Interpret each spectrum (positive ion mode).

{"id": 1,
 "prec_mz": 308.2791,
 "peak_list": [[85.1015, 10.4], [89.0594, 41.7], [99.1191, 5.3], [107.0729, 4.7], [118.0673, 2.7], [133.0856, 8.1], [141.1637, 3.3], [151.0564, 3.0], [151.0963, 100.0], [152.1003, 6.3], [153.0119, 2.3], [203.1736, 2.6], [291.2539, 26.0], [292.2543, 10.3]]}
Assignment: Tentatively 2-[2-(2-decoxyethoxy)ethoxy]ethanol, CCCCCCCCCCOCCOCCOCCO or a related isomer (C16H34O4, [M+NH4]+). Likely class: Organooxygen compounds. Observed at 5.1 min.
Ranked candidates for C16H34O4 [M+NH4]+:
- 2-[2-(2-decoxyethoxy)ethoxy]ethanol, CCCCCCCCCCOCCOCCOCCO 54%
- 2-[2-[2-(8-methylnonoxy)ethoxy]ethoxy]ethanol, CC(C)CCCCCCCOCCOCCOCCO 11%
- other 35%
Peak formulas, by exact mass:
- 85.1015: C6H13+
- 151.0963: C6H15O4+
- 291.2539: C16H35O4+ (NH3 lost)

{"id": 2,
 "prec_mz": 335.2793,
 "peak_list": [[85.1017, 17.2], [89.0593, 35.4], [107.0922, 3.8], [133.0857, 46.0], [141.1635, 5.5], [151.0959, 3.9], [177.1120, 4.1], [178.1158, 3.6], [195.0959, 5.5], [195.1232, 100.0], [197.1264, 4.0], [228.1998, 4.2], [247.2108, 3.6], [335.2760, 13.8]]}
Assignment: Tentatively 2-[2-[2-(2-decoxyethoxy)ethoxy]ethoxy]ethanol, CCCCCCCCCCOCCOCCOCCOCCO or a related isomer (C18H38O5, [M+H]+). Likely class: Organooxygen compounds. Observed at 5.2 min.
Ranked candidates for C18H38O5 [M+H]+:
- 2-[2-[2-(2-decoxyethoxy)ethoxy]ethoxy]ethanol, CCCCCCCCCCOCCOCCOCCOCCO 53%
- 2-[2-[2-[2-(3-methylnonoxy)ethoxy]ethoxy]ethoxy]ethanol, CCCCCCC(C)CCOCCOCCOCCOCCO 6%
- 2-[2-[2-[2-(2-methylnonoxy)ethoxy]ethoxy]ethoxy]ethanol, CCCCCCCC(C)COCCOCCOCCOCCO 3%
- other 38%
Peak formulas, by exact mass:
- 85.1017: C6H13+
- 141.1635: C10H21+
- 195.1232: C8H19O5+
- 335.2760: C18H39O5+ (precursor)

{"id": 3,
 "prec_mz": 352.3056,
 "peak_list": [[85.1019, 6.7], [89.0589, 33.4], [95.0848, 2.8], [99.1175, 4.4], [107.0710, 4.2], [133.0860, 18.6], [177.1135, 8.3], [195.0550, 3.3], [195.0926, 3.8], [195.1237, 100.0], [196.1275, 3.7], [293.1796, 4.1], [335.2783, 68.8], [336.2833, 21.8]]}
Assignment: C18H42NO5+; most likely C18H38O5 as [M+NH4]+. No structure assigned. Observed at 5.2 min.

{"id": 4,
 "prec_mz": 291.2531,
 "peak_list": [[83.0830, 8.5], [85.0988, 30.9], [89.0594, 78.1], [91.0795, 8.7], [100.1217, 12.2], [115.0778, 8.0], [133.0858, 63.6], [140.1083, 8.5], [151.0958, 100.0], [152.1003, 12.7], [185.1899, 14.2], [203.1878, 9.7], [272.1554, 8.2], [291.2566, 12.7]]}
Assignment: Ion formula probably C16H35O4+. The call may need more than this one scan. Observed at 5.2 min.
Ranked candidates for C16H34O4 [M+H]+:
- 2-[2-(2-decoxyethoxy)ethoxy]ethanol, CCCCCCCCCCOCCOCCOCCO 17%
- other 83%
Peak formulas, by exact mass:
- 151.0958: C6H15O4+
- 185.1899: C12H25O+

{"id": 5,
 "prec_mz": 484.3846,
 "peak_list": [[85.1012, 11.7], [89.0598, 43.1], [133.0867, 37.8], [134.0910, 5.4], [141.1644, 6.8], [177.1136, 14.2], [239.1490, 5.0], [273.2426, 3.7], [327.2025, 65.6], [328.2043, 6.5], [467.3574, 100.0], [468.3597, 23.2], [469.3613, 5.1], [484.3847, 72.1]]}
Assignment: Tentatively CCCCCCCCCCOCCOCCOCCOCCOCCOCCOCCO or a related isomer (C24H50O8, [M+NH4]+). Likely class: Organooxygen compounds. Observed at 5.2 min.
Ranked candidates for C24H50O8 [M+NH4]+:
- CCCCCCCCCCOCCOCCOCCOCCOCCOCCOCCO 58%
- CC(C)CCCCCCCOCCOCCOCCOCCOCCOCCOCCO 6%
- other 36%
Peak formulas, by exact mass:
- 85.1012: C6H13+
- 89.0598: C4H9O2+
- 141.1644: C10H21+
- 239.1490: C10H23O6+
- 327.2025: C14H31O8+
- 467.3574: C24H51O8+ (NH3 lost)
- 484.3847: C24H54NO8+ (precursor)

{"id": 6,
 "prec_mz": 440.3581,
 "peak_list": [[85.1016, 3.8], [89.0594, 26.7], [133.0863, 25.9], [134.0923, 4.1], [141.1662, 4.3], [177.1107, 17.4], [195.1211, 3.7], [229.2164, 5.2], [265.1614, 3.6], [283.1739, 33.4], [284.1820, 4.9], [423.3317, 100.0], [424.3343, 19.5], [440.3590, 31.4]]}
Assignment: Tentatively CCCCCCCCCCOCCOCCOCCOCCOCCOCCO or a related isomer (C22H46O7, [M+NH4]+). Likely class: Organooxygen compounds. Observed at 5.2 min.
Ranked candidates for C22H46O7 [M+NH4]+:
- CCCCCCCCCCOCCOCCOCCOCCOCCOCCO 62%
- CC(C)CCCCCCCOCCOCCOCCOCCOCCOCCO 5%
- CCCCCC(CCC)COCCOCCOCCOCCOCCOCCO 3%
- other 30%
Peak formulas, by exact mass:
- 89.0594: C4H9O2+
- 229.2164: C14H29O2+
- 283.1739: C12H27O7+
- 423.3317: C22H47O7+ (NH3 lost)
- 440.3590: C22H50NO7+ (precursor)

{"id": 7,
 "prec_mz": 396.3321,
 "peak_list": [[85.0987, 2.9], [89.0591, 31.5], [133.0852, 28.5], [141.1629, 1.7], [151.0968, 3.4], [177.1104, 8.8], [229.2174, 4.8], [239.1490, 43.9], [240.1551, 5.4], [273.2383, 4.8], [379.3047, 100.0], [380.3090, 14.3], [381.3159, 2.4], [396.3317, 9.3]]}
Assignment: Tentatively 2-[2-[2-[2-(2-decoxyethoxy)ethoxy]ethoxy]ethoxy]ethanol, CCCCCCCCCCOCCOCCOCCOCCOCCO or a related isomer (C20H42O6, [M+NH4]+). Likely class: Organooxygen compounds. Observed at 5.2 min.
Ranked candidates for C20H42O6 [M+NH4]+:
- 2-[2-[2-[2-(2-decoxyethoxy)ethoxy]ethoxy]ethoxy]ethanol, CCCCCCCCCCOCCOCCOCCOCCOCCO 54%
- CCCCC(C)CCCCOCCOCCOCCOCCOCCO 6%
- CCCCCC(CCC)COCCOCCOCCOCCOCCO 4%
- other 36%
Peak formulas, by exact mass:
- 89.0591: C4H9O2+
- 239.1490: C10H23O6+
- 379.3047: C20H43O6+ (NH3 lost)
- 396.3317: C20H46NO6+ (precursor)

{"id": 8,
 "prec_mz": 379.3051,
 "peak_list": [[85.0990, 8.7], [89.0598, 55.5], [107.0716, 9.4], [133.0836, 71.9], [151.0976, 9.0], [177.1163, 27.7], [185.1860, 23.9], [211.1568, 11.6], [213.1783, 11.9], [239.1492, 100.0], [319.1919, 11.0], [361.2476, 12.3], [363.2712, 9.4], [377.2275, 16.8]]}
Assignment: Ion formula C20H43O6+; adduct and structure open. Another ion of the same compound would help confirm this. Some main peaks are unassigned, so the spectrum may be mixed. Observed at 5.2 min.

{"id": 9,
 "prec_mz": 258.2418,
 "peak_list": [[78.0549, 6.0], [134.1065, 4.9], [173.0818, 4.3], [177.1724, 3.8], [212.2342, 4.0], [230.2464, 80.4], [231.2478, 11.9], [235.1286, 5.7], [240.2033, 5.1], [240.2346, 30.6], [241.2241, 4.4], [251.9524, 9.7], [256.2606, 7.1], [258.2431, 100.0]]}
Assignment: Precursor loses CO to 230.2464. Small ions: 78.0549 C2H8NO2+. No confident formula. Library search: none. Observed at 5.2 min.

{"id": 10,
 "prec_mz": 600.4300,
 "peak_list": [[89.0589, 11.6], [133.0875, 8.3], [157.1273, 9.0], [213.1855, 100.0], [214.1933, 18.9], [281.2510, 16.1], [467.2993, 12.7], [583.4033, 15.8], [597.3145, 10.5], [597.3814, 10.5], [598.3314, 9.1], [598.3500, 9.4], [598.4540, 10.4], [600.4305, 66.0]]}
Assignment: Precursor loses NH3 to 583.4033. Small ions: 89.0589 C4H9O2+. No confident formula. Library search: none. Observed at 5.2 min.

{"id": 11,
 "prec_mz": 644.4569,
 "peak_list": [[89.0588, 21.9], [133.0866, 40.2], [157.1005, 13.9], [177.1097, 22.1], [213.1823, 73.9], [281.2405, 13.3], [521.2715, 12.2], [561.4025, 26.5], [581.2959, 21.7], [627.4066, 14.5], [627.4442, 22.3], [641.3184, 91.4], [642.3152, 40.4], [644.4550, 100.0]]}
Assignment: Small ions: 157.1005 C12H13+, 89.0588 C4H9O2+. Often a marker: 89.0588 (polyethylene glycol unit); isomers are possible. No confident formula. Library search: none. Observed at 5.2 min.

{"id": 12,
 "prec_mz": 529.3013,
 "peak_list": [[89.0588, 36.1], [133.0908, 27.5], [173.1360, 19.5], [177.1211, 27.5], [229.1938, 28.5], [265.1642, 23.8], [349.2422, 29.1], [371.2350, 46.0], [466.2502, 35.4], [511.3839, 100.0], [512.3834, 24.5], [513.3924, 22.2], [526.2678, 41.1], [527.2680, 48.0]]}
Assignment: Small ions: 89.0588 C4H9O2+. Often a marker: 89.0588 (polyethylene glycol unit); isomers are possible. No confident formula. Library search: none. Observed at 5.2 min.

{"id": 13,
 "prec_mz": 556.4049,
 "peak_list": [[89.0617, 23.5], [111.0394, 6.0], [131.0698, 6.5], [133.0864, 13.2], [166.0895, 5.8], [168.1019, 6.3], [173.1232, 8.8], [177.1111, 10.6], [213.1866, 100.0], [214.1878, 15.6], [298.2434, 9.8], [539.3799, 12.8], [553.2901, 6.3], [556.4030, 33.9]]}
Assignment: Precursor loses NH3 to 539.3799. No confident formula. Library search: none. Observed at 5.2 min.

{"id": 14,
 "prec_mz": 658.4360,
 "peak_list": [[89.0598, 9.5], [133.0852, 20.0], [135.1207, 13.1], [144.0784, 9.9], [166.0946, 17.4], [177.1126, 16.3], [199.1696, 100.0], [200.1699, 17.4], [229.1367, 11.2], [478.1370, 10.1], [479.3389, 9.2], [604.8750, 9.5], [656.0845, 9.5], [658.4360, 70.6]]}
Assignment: Ion formula probably C31H64NO13+. Observed at 5.3 min.
Peak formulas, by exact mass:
- 89.0598: C4H9O2+
- 199.1696: C12H23O2+
- 658.4360: C31H64NO13+ (precursor)

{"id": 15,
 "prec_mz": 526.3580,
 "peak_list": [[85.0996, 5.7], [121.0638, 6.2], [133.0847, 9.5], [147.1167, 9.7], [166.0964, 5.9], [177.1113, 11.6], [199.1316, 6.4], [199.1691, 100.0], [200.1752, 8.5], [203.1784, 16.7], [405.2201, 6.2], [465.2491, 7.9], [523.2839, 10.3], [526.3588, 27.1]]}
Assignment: Ion formula probably C25H52NO10+. Observed at 5.4 min.
Ranked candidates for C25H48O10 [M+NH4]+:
- CCCCCCCCCC(=O)OCCOCCOCCOCCOCCOCCOCC(=O)OC 36%
- CCCCCCCCCC(=O)OCCOCCOCCOCCOCCOCCOCCC(=O)O 20%
- other 44%
Peak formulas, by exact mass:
- 121.0638: C8H9O+
- 147.1167: C11H15+
- 199.1316: C11H19O3+
- 199.1691: C12H23O2+
- 203.1784: C15H23+
- 526.3588: C25H52NO10+ (precursor)

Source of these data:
Organism: Homo sapiens
Acquired on: maXis
Study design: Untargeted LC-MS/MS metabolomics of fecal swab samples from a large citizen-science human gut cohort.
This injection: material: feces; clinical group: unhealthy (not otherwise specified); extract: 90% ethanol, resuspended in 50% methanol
Dataset: AmericanGut3K dataset
